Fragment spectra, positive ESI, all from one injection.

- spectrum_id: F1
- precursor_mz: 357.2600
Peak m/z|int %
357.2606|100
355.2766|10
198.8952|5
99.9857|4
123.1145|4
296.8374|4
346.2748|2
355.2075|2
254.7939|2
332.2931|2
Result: Ion formula C18H38NaO5+; adduct and structure open. This ion alone may not settle the call. RT 8.1 min.

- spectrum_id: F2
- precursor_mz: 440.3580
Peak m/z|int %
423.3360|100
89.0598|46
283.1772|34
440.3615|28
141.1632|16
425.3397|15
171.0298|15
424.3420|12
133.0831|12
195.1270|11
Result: Ion formula C22H50NO7+; adduct and structure open. This scan alone may not settle the call. RT 8.1 min.

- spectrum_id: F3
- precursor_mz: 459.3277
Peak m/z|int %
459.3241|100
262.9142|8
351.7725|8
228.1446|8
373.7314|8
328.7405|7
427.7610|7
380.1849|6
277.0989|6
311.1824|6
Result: Best ion formula, uncertain: C23H48NaO7+. This ion alone may not settle the call. RT 8.6 min.

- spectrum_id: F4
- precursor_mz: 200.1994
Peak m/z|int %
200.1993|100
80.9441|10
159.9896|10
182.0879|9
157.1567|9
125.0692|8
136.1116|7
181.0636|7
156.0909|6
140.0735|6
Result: Best ion formula, uncertain: C12H26NO+. This scan alone may not settle the call. RT 7.7 min.

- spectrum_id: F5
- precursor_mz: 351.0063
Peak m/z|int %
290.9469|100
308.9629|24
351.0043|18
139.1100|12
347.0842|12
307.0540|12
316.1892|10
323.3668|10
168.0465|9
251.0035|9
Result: Reads as inorganic or metal-containing ion. This scan alone may not settle the call. Estimated probability 0.75. RT 0.5 min.

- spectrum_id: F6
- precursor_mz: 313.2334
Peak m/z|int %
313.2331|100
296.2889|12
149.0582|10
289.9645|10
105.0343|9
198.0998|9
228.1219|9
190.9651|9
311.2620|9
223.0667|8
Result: Best ion formula, uncertain: C16H34NaO4+. This ion alone may not settle the call. RT 8.0 min.

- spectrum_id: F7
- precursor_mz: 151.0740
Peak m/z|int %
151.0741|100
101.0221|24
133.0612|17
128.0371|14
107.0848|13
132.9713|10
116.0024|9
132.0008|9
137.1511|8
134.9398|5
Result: Losses from the precursor: CO2 to 107.0848. By mass alone: 107.0848 C8H11+. Formula: undetermined. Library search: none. RT 1.9 min.

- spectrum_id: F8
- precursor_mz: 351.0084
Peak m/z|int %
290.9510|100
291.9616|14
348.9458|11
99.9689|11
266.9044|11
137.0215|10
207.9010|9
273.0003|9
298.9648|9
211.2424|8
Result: Reads as inorganic or metal-containing ion. Estimated probability 0.65. RT 1.8 min.

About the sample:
Acquired on: maXis
Study design: Standards and controls accompanying a study of the metabolome of Belizean sediment. The runs include pure compound standards, a resin blank and sediment extracts made with different solvents.
Run type: standard
Method: maXis
Material: monactin
Project: Standards and Controls Relating to Belizean Sediment Metabolome Analysis
